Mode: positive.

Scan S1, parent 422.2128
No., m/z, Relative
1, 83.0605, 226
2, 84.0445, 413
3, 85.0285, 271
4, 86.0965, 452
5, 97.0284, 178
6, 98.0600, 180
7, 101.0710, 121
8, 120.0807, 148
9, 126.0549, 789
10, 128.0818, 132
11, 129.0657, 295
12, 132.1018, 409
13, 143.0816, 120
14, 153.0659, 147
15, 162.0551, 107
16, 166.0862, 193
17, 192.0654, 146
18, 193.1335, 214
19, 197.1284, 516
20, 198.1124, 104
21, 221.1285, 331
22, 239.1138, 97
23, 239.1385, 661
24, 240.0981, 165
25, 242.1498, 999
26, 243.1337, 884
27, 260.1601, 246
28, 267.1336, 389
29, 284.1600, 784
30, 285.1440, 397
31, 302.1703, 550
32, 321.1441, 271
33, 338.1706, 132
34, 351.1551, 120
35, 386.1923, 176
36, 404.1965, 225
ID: C17H32N3O9+; most likely C17H31N3O9 as [M+H]+. No structure assigned. Observed at 1.1 min.
Fragment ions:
83.0605 C4H7N2+
84.0445 C4H6NO+
85.0285 C4H5O2+
86.0965 C5H12N+
97.0284 C5H5O2+
98.0600 C5H8NO+
101.0710 C4H9N2O+
120.0807 C8H10N+
126.0549 C6H8NO2+
128.0818 C5H10N3O+
129.0657 C5H9N2O2+
132.1018 C6H14NO2+
143.0816 C6H11N2O2+
153.0659 C7H9N2O2+
162.0551 C9H8NO2+
166.0862 C9H12NO2+
192.0654 C10H10NO3+
193.1335 C11H17N2O+
197.1284 C10H17N2O2+
198.1124 C10H16NO3+
221.1285 C12H17N2O2+
239.1138 C9H19O7+
239.1385 C12H19N2O3+
240.0981 C12H16O5+•
242.1498 C11H20N3O3+
243.1337 C11H19N2O4+
260.1601 C11H22N3O4+
284.1600 C13H22N3O4+
285.1440 C13H21N2O5+
302.1703 C13H24N3O5+
321.1441 C16H21N2O5+
338.1706 C16H24N3O5+ loss of CH8O4
351.1551 C17H23N2O6+ loss of H9NO3
386.1923 C17H28N3O7+ loss of 2 H2O

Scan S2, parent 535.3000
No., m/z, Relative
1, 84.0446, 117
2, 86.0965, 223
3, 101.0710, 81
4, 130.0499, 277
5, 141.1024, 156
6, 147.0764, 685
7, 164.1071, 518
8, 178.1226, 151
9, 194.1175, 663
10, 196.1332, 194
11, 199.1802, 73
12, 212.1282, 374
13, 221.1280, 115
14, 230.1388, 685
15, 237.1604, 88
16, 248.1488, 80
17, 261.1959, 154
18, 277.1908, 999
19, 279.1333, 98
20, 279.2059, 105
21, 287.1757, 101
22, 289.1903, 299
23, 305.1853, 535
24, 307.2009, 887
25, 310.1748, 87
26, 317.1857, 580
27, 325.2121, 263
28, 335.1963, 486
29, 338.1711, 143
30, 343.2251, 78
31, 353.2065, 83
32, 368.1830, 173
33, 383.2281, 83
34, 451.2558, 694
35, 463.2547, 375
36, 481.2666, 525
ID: By mass alone: 147.0764 C5H11N2O3+, 141.1024 C7H13N2O+, 130.0499 C5H8NO3+, 101.0710 C4H9N2O+, 86.0965 C5H12N+, 84.0446 C4H6NO+. Formula candidates: C28H43N2O8+ (100% of fragment height). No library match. Observed at 1.1 min.

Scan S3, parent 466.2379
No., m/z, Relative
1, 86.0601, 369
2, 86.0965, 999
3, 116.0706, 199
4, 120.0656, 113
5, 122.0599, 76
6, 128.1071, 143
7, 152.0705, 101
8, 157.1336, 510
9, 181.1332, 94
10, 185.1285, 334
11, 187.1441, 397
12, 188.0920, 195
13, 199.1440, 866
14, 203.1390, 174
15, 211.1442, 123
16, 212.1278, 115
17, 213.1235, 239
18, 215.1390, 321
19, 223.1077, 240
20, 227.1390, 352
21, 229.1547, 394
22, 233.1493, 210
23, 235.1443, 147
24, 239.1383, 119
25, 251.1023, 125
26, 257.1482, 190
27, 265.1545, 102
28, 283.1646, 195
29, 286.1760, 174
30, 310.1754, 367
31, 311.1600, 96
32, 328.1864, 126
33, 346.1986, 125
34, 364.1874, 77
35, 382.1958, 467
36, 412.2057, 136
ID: Neutral losses: 3 H2O to 412.2057, C6H12O6 to 286.1760. By mass alone: 128.1071 C7H14NO+, 120.0656 C4H10NO3+, 116.0706 C5H10NO2+, 86.0965 C5H12N+, 86.0601 C4H8NO+. No formula scored well. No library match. Observed at 1.1 min.

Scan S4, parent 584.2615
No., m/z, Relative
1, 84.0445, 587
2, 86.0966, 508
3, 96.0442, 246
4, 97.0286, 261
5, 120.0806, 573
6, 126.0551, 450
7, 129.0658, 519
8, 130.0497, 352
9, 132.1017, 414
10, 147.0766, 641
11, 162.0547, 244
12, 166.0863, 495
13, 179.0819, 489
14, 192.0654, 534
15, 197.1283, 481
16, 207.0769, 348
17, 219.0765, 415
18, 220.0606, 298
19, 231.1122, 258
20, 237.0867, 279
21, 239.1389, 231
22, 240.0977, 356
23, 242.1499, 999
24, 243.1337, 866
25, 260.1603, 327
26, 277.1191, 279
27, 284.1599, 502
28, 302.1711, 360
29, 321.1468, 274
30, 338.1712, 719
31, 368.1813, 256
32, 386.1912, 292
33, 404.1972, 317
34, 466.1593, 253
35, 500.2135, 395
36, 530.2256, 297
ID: Neutral losses: C6H12O6 to 404.1972. By mass alone: 130.0497 C5H8NO3+, 129.0658 C5H9N2O2+, 126.0551 C6H8NO2+, 120.0806 C8H10N+, 97.0286 C5H5O2+, 86.0966 C5H12N+, 84.0445 C4H6NO+. No formula scored well. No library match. Observed at 1.2 min.

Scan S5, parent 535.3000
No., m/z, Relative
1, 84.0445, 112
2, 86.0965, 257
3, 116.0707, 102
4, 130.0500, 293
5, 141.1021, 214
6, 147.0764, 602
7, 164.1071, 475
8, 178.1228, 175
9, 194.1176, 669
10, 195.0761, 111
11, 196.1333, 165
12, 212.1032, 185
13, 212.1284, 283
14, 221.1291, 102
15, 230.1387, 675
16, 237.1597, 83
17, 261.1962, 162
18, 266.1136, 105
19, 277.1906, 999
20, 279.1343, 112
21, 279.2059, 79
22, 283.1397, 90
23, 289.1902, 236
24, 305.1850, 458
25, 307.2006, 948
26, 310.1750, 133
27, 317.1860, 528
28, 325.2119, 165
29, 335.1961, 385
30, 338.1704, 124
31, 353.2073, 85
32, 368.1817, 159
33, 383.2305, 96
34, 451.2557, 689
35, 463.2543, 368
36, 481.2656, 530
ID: By mass alone: 147.0764 C5H11N2O3+, 130.0500 C5H8NO3+, 116.0707 C5H10NO2+, 86.0965 C5H12N+, 84.0445 C4H6NO+. Formula candidates: C28H43N2O8+ (100% of fragment height). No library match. Observed at 1.2 min.

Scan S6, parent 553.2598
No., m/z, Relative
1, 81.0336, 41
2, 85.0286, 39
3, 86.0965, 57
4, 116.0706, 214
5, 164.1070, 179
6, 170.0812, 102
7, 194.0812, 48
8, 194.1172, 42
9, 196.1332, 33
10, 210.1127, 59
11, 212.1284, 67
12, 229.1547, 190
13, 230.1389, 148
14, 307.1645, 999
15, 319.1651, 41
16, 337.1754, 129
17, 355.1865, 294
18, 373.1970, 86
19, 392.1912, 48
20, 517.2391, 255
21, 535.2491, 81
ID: Best ion formula, uncertain: C22H38N6NaO9+. This ion alone may not settle the call. Observed at 1.1 min.
Fragment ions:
81.0336 C5H5O+
86.0965 C5H12N+
116.0706 C5H10NO2+
164.1070 C10H14NO+
170.0812 C8H12NO3+
194.0812 C10H12NO3+
194.1172 C11H16NO2+
210.1127 C11H16NO3+
212.1284 C11H18NO3+
229.1547 C11H21N2O3+
535.2491 C22H36N6NaO8+ loss of H2O

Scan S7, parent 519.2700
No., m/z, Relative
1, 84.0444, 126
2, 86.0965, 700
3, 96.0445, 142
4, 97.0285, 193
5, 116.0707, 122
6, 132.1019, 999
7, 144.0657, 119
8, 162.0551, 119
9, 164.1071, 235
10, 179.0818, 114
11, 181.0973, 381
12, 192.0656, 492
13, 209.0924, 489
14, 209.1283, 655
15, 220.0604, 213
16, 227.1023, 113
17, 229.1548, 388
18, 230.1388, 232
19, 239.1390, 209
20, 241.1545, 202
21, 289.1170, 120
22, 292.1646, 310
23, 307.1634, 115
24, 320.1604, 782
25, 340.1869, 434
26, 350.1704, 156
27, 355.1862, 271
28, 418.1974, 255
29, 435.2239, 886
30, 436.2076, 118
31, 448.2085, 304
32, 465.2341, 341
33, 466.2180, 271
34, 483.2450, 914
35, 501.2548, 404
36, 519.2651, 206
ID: By mass alone: 144.0657 C6H10NO3+, 116.0707 C5H10NO2+, 86.0965 C5H12N+, 84.0444 C4H6NO+. No formula scored well. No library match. Observed at 1.1 min.

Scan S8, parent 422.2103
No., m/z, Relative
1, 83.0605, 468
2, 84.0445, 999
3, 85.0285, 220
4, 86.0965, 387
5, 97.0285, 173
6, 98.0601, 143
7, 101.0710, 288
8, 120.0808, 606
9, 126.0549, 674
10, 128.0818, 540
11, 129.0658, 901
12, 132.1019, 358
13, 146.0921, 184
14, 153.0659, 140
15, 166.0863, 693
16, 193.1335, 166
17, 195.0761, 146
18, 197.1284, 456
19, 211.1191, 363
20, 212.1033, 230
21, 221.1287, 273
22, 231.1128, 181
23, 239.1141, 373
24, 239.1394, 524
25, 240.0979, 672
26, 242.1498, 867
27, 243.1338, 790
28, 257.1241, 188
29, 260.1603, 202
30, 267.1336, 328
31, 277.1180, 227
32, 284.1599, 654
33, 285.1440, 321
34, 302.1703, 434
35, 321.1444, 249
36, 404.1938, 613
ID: C17H32N3O9+; most likely C17H31N3O9 as [M+H]+. No structure assigned. This scan alone may not settle the call. Observed at 1.1 min.
Fragment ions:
83.0605 C4H7N2+
84.0445 C4H6NO+
85.0285 C4H5O2+
86.0965 C5H12N+
97.0285 C5H5O2+
98.0601 C5H8NO+
101.0710 C4H9N2O+
120.0808 C8H10N+
126.0549 C6H8NO2+
128.0818 C5H10N3O+
129.0658 C5H9N2O2+
132.1019 C6H14NO2+
146.0921 C5H12N3O2+
153.0659 C7H9N2O2+
166.0863 C9H12NO2+
193.1335 C11H17N2O+
195.0761 C9H11N2O3+
197.1284 C10H17N2O2+
211.1191 C11H17NO3+•
212.1033 C9H14N3O3+
221.1287 C12H17N2O2+
231.1128 C13H15N2O2+
239.1141 C12H17NO4+•
239.1394 C12H19N2O3+
240.0979 C12H16O5+•
242.1498 C11H20N3O3+
243.1338 C11H19N2O4+
257.1241 C9H21O8+
260.1603 C11H22N3O4+
277.1180 C14H17N2O4+
284.1599 C13H22N3O4+
285.1440 C13H21N2O5+
302.1703 C13H24N3O5+
321.1444 C16H21N2O5+

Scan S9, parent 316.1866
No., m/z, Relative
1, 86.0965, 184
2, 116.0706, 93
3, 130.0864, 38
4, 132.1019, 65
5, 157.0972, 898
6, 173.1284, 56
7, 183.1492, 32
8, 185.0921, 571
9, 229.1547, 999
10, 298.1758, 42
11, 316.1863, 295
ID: C14H26N3O5+; most likely C14H25N3O5 as [M+H]+. No structure assigned. Observed at 1.1 min.
Ranked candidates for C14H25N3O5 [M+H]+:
0.30 Ser-Pro-Ile, CCC(C)C(NC(=O)C1CCCN1C(=O)C(N)CO)C(=O)O
0.21 Ser-Pro-Leu, CC(C)CC(NC(=O)C1CCCN1C(=O)C(N)CO)C(=O)O
0.49 none of these
Fragment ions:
86.0965 C5H12N+
116.0706 C5H10NO2+
132.1019 C6H14NO2+
157.0972 C7H13N2O2+
173.1284 C8H17N2O2+
185.0921 C8H13N2O3+
229.1547 C11H21N2O3+ loss of C3H5NO2
298.1758 C14H24N3O4+ loss of H2O
316.1863 precursor

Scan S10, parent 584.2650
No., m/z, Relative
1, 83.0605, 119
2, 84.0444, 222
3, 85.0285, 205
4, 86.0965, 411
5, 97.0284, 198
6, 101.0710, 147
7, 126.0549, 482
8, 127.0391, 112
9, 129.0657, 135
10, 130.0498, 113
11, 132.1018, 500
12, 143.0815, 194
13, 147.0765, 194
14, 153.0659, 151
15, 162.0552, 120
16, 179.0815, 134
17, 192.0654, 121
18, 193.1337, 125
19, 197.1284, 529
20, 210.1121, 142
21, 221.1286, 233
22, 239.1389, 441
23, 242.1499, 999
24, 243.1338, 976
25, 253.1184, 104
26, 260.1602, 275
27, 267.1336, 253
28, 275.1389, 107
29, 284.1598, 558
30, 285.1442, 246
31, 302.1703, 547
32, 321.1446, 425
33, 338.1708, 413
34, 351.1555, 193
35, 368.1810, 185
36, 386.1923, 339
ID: Neutral losses: C12H20O10 to 260.1602. By mass alone: 147.0765 C5H11N2O3+, 143.0815 C6H11N2O2+, 130.0498 C5H8NO3+, 129.0657 C5H9N2O2+, 127.0391 C6H7O3+, 101.0710 C4H9N2O+, 86.0965 C5H12N+, 85.0285 C4H5O2+, 84.0444 C4H6NO+, 83.0605 C4H7N2+. Formula candidates: C23H42N3O14+ (100% of fragment height). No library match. Observed at 1.1 min.

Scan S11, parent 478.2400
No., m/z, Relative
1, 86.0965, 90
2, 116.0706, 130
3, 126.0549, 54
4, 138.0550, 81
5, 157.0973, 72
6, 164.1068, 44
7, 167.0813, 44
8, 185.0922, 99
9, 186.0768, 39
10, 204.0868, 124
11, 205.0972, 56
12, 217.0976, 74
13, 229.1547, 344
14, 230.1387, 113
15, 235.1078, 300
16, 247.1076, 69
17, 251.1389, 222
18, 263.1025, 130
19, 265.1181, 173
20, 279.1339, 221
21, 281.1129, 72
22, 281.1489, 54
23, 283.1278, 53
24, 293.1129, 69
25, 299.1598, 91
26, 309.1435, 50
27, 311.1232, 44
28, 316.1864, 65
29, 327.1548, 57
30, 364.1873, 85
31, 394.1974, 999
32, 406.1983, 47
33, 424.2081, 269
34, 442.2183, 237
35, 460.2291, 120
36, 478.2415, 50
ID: Best ion formula, uncertain: C20H36N3O10+. Observed at 1.1 min.
Ranked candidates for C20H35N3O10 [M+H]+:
0.06 CC(C)CC(NC(=O)C1CCCN1C(=O)C(CO)NCC(=O)C(O)C(O)C(O)CO)C(=O)O (in silico)
0.04 CCC(C)C(NC(=O)C1CCCN1C(=O)C(CO)NCC(=O)C(O)C(O)C(O)CO)C(=O)O (in silico)
0.90 none of these
Fragment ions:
86.0965 C5H12N+
116.0706 C5H10NO2+
126.0549 C6H8NO2+
138.0550 C7H8NO2+
157.0973 C7H13N2O2+
164.1068 C10H14NO+
167.0813 C8H11N2O2+
185.0922 C8H13N2O3+
204.0868 C8H14NO5+
205.0972 C11H13N2O2+
217.0976 C12H13N2O2+
229.1547 C11H21N2O3+
230.1387 C11H20NO4+
235.1078 C12H15N2O3+
247.1076 C13H15N2O3+
251.1389 C13H19N2O3+
281.1489 C14H21N2O4+
283.1278 C13H19N2O5+
299.1598 C14H23N2O5+
316.1864 C14H26N3O5+
327.1548 C15H23N2O6+
364.1873 C18H26N3O5+
394.1974 C19H28N3O6+ loss of CH8O4
406.1983 C20H28N3O6+ loss of H8O4
424.2081 C20H30N3O7+ loss of 3 H2O
442.2183 C20H32N3O8+ loss of 2 H2O
460.2291 C20H34N3O9+ loss of H2O
478.2415 precursor

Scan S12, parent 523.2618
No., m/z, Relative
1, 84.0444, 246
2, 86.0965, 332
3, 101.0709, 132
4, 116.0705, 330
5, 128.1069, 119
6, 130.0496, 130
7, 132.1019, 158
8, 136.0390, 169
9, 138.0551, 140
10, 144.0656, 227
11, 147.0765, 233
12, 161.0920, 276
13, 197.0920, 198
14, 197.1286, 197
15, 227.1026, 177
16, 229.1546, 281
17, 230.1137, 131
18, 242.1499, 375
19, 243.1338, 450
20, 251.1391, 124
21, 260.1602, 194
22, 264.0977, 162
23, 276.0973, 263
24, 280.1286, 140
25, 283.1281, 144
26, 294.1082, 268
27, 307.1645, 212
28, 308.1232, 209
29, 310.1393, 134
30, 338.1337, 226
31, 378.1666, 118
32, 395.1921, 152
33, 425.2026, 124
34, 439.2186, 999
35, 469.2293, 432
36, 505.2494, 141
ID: Best ion formula, uncertain: C21H39N4O11+. Observed at 1.1 min.
Fragment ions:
84.0444 C4H6NO+
86.0965 C5H12N+
101.0709 C4H9N2O+
116.0705 C5H10NO2+
128.1069 C7H14NO+
130.0496 C5H8NO3+
132.1019 C6H14NO2+
136.0390 C7H6NO2+
138.0551 C7H8NO2+
144.0656 C6H10NO3+
147.0765 C5H11N2O3+
161.0920 C6H13N2O3+
197.0920 C9H13N2O3+
197.1286 C10H17N2O2+
227.1026 C10H15N2O4+
229.1546 C11H21N2O3+
230.1137 C9H16N3O4+
242.1499 C11H20N3O3+
243.1338 C11H19N2O4+
251.1391 C13H19N2O3+
260.1602 C11H22N3O4+
264.0977 C12H14N3O4+
276.0973 C13H14N3O4+
280.1286 C13H18N3O4+
283.1281 C13H19N2O5+
310.1393 C16H22O6+•
378.1666 C18H24N3O6+
469.2293 C21H33N4O8+ loss of 3 H2O
505.2494 C21H37N4O10+ loss of H2O

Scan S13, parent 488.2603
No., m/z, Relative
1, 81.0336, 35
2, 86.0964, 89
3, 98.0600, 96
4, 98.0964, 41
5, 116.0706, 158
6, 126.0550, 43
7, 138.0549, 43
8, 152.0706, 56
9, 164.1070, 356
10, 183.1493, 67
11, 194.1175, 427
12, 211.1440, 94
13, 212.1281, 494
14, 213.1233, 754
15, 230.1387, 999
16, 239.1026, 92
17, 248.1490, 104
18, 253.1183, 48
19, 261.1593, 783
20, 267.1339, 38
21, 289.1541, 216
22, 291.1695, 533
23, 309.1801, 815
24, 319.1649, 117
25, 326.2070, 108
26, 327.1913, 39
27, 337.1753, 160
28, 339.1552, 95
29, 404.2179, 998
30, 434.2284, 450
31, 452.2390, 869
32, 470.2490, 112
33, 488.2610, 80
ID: C22H38N3O9+; most likely C22H37N3O9 as [M+H]+. No structure assigned. Observed at 1.1 min.
Ranked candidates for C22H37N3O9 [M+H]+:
0.09 CC(C)CC(NCC(=O)C(O)C(O)C(O)CO)C(=O)N1CCCC1C(=O)N1CCCC1C(=O)O (in silico)
0.05 CCC(C)C(NCC(=O)C(O)C(O)C(O)CO)C(=O)N1CCCC1C(=O)N1CCCC1C(=O)O (in silico)
0.86 none of these
Fragment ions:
86.0964 C5H12N+
98.0600 C5H8NO+
98.0964 C6H12N+
116.0706 C5H10NO2+
126.0550 C6H8NO2+
138.0549 C7H8NO2+
152.0706 C8H10NO2+
164.1070 C10H14NO+
183.1493 C10H19N2O+
194.1175 C11H16NO2+
211.1440 C11H19N2O2+
212.1281 C11H18NO3+
213.1233 C10H17N2O3+
230.1387 C11H20NO4+
239.1026 C11H15N2O4+
248.1490 C11H22NO5+
253.1183 C12H17N2O4+
261.1593 C15H21N2O2+
291.1695 C16H23N2O3+
309.1801 C16H25N2O4+
326.2070 C16H28N3O4+
337.1753 C17H25N2O5+
339.1552 C16H23N2O6+
404.2179 C21H30N3O5+ loss of CH8O4
434.2284 C22H32N3O6+ loss of 3 H2O
452.2390 C22H34N3O7+ loss of 2 H2O
470.2490 C22H36N3O8+ loss of H2O
488.2610 precursor

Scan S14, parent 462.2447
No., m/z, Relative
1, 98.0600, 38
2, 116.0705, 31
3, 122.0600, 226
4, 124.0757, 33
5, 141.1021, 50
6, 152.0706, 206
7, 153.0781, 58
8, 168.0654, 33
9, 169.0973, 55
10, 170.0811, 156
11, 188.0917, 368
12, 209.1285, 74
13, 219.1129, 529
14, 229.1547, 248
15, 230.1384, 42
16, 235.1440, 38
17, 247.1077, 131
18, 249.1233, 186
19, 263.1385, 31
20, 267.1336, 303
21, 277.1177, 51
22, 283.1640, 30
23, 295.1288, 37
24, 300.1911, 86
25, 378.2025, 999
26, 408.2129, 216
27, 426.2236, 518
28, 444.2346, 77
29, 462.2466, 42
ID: C20H36N3O9+; most likely C20H35N3O9 as [M+H]+. No structure assigned. Class: Carboxylic acids and derivatives. This scan alone may not settle the call. Observed at 1.1 min.
Ranked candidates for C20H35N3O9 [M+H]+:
0.07 CCC(C)C(NCC(=O)C(O)C(O)C(O)CO)C(=O)N1CCCC1C(=O)NC(C)C(=O)O (in silico)
0.07 CC(C)CC(NCC(=O)C(O)C(O)C(O)CO)C(=O)N1CCCC1C(=O)NC(C)C(=O)O (in silico)
0.86 none of these
Fragment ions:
122.0600 C7H8NO+
141.1021 C7H13N2O+
152.0706 C8H10NO2+
169.0973 C8H13N2O2+
170.0811 C8H12NO3+
188.0917 C8H14NO4+
209.1285 C11H17N2O2+
219.1129 C12H15N2O2+
229.1547 C11H21N2O3+
230.1384 C11H20NO4+
247.1077 C13H15N2O3+
249.1233 C13H17N2O3+
267.1336 C13H19N2O4+
300.1911 C14H26N3O4+
378.2025 C19H28N3O5+ loss of CH8O4
408.2129 C20H30N3O6+ loss of 3 H2O
426.2236 C20H32N3O7+ loss of 2 H2O
444.2346 C20H34N3O8+ loss of H2O
462.2466 precursor

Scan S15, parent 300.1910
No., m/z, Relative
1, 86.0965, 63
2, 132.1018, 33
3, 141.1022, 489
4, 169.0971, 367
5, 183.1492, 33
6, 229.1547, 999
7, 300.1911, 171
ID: [M+H]+ of C14H25N3O4; a weak lead is Ala-Pro-Ile, CCC(C)C(NC(=O)C1CCCN1C(=O)C(C)N)C(=O)O or something close to it. Observed at 1.1 min.
Ranked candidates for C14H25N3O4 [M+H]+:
0.39 Ala-Pro-Ile, CCC(C)C(NC(=O)C1CCCN1C(=O)C(C)N)C(=O)O
0.18 Ala-Pro-Leu, CC(C)CC(NC(=O)C1CCCN1C(=O)C(C)N)C(=O)O
0.43 none of these
Fragment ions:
86.0965 C5H12N+
141.1022 C7H13N2O+
169.0971 C8H13N2O2+
229.1547 C11H21N2O3+ loss of C3H5NO
300.1911 precursor

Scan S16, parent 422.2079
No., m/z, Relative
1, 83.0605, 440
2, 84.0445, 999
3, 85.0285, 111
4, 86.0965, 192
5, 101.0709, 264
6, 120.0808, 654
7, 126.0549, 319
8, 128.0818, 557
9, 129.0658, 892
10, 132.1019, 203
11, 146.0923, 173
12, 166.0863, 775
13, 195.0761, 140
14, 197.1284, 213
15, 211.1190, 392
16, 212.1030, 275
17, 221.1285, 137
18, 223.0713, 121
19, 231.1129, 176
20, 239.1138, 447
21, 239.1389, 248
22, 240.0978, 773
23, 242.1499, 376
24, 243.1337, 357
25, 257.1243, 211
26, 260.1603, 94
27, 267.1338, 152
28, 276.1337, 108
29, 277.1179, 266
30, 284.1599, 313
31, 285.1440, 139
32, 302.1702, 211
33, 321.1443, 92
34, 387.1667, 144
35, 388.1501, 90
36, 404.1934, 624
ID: Formula candidates: C24H28N3O4+ (86% of fragment height). If right, neutral C24H27N3O4, [M+H]+. Under C24H28N3O4+: assigned ions: 284.1599 C13H22N3O4+, 277.1179 C14H17N2O4+, 276.1337 C14H18N3O3+, 267.1338 C13H19N2O4+, 243.1337 C11H19N2O4+, 242.1499 C11H20N3O3+, 240.0978 C10H14N3O4+, 239.1389 C12H19N2O3+, 231.1129 C13H15N2O2+, 223.0713 C10H11N2O4+, 221.1285 C12H17N2O2+, 212.1030 C9H14N3O3+, 197.1284 C10H17N2O2+, 195.0761 C9H11N2O3+, 166.0863 C9H12NO2+, 146.0923 C5H12N3O2+, 132.1019 C6H14NO2+, 129.0658 C5H9N2O2+, 128.0818 C5H10N3O+, 126.0549 C6H8NO2+, 120.0808 C8H10N+, 101.0709 C4H9N2O+, 86.0965 C5H12N+, 85.0285 C4H5O2+, 84.0445 C4H6NO+, 83.0605 C4H7N2+. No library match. Observed at 1.1 min.

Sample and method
Organism: Zea mays, Bacillus subtilis
Mass spectrometer: Q-Exactive
Preparation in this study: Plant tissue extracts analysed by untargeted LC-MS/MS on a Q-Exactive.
This injection: time: time point T2; material: seed
Title: Corn Time Laps II
Accession: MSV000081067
